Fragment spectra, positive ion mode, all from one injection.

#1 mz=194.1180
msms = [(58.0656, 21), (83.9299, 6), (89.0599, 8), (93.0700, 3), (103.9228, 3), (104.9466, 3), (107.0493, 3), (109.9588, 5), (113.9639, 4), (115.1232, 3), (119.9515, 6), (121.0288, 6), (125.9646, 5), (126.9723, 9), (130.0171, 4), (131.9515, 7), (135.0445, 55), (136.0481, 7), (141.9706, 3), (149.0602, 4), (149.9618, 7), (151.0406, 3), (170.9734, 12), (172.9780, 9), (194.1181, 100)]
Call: Best ion formula, uncertain: C11H16NO2+. Estimated probability 0.66. Retention time: 2.5 min.
Peak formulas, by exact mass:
- 194.1181 = precursor
- 149.0602 = C9H9O2+ (C2H7N lost)
- 135.0445 = C8H7O2+ (C3H9N lost)
- 121.0288 = C7H5O2+ (C4H11N lost)
- 107.0493 = C7H7O+ (C4H9NO lost)
- 93.0700 = C7H9+ (C4H7NO2 lost)
- 58.0656 = C3H8N+ (C8H8O2 lost)
Possible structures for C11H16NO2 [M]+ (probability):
- (3-carboxyphenyl)methyl-trimethylazanium, C[N+](C)(C)Cc1cccc(C(=O)O)c1: 0.47
- (4-carboxyphenyl)methyl-trimethylazanium, C[N+](C)(C)Cc1ccc(C(=O)O)cc1: 0.05
- other: 0.48

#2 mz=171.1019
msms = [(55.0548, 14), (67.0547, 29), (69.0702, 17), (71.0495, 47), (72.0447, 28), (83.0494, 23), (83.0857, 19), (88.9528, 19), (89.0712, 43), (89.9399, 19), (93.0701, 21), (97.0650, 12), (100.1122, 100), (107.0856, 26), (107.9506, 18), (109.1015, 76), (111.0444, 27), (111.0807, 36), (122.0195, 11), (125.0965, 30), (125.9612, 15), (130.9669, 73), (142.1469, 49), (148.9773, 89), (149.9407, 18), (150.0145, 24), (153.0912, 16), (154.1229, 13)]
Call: Ion C9H15O3+, likely [M+H]+ of C9H14O3; structure open. Much of the strong signal is not assigned to this ion. Retention time: 2.5 min.

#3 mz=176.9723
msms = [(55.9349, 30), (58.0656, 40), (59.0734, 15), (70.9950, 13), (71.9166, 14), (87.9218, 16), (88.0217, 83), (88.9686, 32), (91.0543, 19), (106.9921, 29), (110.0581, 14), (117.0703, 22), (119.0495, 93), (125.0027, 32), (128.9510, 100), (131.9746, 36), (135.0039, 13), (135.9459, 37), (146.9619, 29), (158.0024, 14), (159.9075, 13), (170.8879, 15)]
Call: Probably not a sample metabolite as such: iron adduct ion, FeC3H7NO4+. Estimated probability 0.95. Retention time: 2.7 min.

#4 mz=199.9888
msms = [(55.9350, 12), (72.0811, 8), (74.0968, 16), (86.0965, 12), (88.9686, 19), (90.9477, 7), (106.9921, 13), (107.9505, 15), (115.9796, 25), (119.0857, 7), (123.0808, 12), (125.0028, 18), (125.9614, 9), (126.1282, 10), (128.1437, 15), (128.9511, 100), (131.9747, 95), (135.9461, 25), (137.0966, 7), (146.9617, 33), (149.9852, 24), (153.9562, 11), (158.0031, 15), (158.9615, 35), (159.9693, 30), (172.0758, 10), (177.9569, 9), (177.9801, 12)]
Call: Likely inorganic or metal-containing ion. Estimated probability 0.80. Retention time: 2.7 min.

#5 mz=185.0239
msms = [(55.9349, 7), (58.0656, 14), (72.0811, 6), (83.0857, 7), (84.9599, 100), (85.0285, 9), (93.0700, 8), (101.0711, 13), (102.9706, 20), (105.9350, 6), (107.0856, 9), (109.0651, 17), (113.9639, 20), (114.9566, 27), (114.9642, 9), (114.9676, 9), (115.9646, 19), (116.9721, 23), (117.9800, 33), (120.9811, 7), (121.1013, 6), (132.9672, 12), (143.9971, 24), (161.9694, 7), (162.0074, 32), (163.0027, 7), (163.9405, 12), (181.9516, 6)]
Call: Likely inorganic or metal-containing ion. Estimated probability 0.80. Retention time: 2.6 min.

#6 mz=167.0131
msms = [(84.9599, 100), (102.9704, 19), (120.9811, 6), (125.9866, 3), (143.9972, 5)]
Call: Likely inorganic or metal-containing ion. Estimated probability 0.80. Retention time: 2.9 min.

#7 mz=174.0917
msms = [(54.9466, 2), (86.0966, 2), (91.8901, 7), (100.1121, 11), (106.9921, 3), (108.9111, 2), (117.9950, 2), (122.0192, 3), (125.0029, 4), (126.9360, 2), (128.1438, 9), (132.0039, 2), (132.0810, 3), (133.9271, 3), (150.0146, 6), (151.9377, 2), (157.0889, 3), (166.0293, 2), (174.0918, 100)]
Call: Best ion formula, uncertain: C11H12NO+. A better scan would help confirm this. Retention time: 2.8 min.

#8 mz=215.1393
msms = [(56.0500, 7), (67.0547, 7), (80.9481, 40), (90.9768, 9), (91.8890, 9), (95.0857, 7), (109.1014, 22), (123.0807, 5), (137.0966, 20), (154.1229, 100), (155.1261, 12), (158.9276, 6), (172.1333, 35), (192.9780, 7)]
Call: Tentatively Dethiobiotin, CC1NC(=O)NC1CCCCCC(=O)O (C10H18N2O3, [M+H]+). Estimated probability 0.61. Retention time: 2.5 min.
Peak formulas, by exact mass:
- 172.1333 = C9H18NO2+ (HNCO lost)
- 154.1229 = C9H16NO+ (CH3NO2 lost)
- 137.0966 = C9H13O+ (CH6N2O2 lost)
- 123.0807 = C8H11O+ (C2H8N2O2 lost)
- 109.1014 = C8H13+ (C2H6N2O3 lost)
- 95.0857 = C7H11+ (C3H8N2O3 lost)
- 67.0547 = C5H7+ (C5H12N2O3 lost)
- 56.0500 = C3H6N+ (C7H13NO3 lost)
Possible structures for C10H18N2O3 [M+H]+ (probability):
- Dethiobiotin, CC1NC(=O)NC1CCCCCC(=O)O: 0.61
- 2-[1-[(carbamoylamino)methyl]cyclohexyl]acetic acid, NC(=O)NCC1(CC(=O)O)CCCCC1: 0.10
- other: 0.29

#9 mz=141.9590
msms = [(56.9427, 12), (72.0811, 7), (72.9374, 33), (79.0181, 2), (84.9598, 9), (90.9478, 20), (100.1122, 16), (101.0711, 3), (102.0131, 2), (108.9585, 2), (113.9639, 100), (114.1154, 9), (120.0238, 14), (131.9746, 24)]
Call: Likely inorganic or metal-containing ion. Estimated probability 0.80. Retention time: 2.7 min.

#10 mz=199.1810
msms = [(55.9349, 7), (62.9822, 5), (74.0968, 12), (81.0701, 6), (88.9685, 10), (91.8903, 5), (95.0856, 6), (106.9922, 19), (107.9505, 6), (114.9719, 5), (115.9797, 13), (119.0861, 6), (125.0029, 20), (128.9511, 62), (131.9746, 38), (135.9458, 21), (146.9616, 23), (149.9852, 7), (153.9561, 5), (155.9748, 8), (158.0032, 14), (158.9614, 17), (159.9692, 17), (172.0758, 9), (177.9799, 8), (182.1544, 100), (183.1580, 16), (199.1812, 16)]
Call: Best ion formula, uncertain: C11H23N2O+. This ion alone may not settle the call. Much of the strong signal is not assigned to this ion. Retention time: 2.8 min.

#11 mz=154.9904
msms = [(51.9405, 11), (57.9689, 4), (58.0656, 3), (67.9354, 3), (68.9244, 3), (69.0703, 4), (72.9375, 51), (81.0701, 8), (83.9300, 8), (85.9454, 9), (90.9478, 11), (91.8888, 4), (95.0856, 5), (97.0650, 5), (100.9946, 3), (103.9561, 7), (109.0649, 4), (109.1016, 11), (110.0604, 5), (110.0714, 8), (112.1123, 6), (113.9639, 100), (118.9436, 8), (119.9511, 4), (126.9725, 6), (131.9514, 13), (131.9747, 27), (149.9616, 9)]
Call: Likely inorganic or metal-containing ion. Estimated probability 0.80. Retention time: 2.9 min.

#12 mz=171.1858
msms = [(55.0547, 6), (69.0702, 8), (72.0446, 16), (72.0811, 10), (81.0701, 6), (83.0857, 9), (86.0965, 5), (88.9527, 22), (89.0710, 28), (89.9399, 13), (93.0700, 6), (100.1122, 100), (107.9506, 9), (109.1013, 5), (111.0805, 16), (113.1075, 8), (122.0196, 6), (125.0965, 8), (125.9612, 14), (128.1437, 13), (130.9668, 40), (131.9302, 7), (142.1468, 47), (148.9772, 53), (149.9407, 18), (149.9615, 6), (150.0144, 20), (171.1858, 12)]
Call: Ion C10H23N2+, likely [M+H]+ of C10H22N2; structure open. Much of the strong signal is not assigned to this ion. Retention time: 2.8 min.

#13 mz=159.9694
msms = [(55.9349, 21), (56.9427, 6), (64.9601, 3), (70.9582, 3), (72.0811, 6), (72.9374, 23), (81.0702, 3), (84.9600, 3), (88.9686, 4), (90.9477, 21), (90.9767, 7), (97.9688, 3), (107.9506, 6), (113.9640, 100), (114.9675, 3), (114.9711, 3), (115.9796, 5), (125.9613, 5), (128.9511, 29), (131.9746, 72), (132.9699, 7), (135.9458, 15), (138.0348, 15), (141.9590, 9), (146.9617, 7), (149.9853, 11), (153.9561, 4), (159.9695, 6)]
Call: Likely inorganic or metal-containing ion. Estimated probability 0.80. Retention time: 2.9 min.

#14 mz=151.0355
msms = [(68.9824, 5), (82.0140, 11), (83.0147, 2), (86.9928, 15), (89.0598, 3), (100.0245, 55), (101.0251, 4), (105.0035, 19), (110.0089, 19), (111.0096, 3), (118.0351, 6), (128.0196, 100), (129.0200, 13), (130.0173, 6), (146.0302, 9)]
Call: Probably not a sample metabolite as such: magnesium adduct ion, MgC5H7N2O2+. Estimated probability 0.79. Retention time: 2.7 min.

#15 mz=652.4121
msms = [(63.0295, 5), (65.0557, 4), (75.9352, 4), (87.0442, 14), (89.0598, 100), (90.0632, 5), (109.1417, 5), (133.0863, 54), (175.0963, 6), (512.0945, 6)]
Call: [M+NH4]+ of C28H58O15, probably HO-PEG14-OH, OCCOCCOCCOCCOCCOCCOCCOCCOCCOCCOCCOCCOCCOCCO. Class: Organooxygen compounds. Estimated probability 0.84. Retention time: 2.8 min.
Peak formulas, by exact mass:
- 175.0963 = C8H15O4+
- 133.0863 = C6H13O3+ (*CCOCCOCCO)
- 89.0598 = C4H9O2+ (*CCOCCO)
- 87.0442 = C4H7O2+
Possible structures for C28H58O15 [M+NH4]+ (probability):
- HO-PEG14-OH, OCCOCCOCCOCCOCCOCCOCCOCCOCCOCCOCCOCCOCCOCCO: 0.84
- other: 0.16

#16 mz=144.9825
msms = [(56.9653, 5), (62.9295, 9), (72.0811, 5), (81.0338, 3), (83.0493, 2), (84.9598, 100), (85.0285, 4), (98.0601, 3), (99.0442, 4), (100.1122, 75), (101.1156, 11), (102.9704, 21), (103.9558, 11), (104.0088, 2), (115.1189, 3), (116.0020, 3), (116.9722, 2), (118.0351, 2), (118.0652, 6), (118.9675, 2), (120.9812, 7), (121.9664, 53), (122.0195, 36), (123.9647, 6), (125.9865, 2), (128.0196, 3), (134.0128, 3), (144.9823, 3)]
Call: Likely inorganic or metal-containing ion. Estimated probability 0.80. Retention time: 2.9 min.

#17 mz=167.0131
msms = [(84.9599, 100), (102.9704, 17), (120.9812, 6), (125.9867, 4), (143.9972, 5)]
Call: Likely inorganic or metal-containing ion. Estimated probability 0.80. Retention time: 2.6 min.

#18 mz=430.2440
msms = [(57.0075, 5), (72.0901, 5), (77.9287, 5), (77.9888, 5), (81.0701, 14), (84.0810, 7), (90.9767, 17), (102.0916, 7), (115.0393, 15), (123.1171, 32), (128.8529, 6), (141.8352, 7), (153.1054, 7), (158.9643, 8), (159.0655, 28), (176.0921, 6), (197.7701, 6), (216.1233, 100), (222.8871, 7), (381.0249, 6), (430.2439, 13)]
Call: [M+H]+ of C21H35NO8, probably COC(=O)CCC(=O)OCCN1C(C)(C)CC(OC(=O)CCC(=O)OC)CC1(C)C. Estimated probability 0.74. Retention time: 2.9 min.
Peak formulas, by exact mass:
- 430.2439 = precursor
- 216.1233 = C10H18NO4+
- 176.0921 = C7H14NO4+
- 159.0655 = C7H11O4+ (*CCOC(=O)CCC(=O)OC)
- 123.1171 = C9H15+
- 115.0393 = C5H7O3+ (*C(=O)CCC(=O)OC)
- 102.0916 = C5H12NO+
- 84.0810 = C5H10N+ tetrahydropyridinium (piperidine type)
- 81.0701 = C6H9+
Possible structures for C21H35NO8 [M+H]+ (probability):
- COC(=O)CCC(=O)OCCN1C(C)(C)CC(OC(=O)CCC(=O)OC)CC1(C)C: 0.74
- other: 0.26

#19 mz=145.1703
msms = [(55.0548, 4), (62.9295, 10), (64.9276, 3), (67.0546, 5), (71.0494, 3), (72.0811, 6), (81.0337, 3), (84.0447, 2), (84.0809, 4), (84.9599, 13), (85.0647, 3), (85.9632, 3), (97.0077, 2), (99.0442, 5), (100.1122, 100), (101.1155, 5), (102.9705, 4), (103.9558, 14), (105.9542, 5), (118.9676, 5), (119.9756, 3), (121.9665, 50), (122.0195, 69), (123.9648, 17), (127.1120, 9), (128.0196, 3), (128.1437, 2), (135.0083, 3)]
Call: Ion C8H21N2+, likely [M+H]+ of C8H20N2; structure open. Much of the strong signal is not assigned to this ion. Retention time: 2.6 min.

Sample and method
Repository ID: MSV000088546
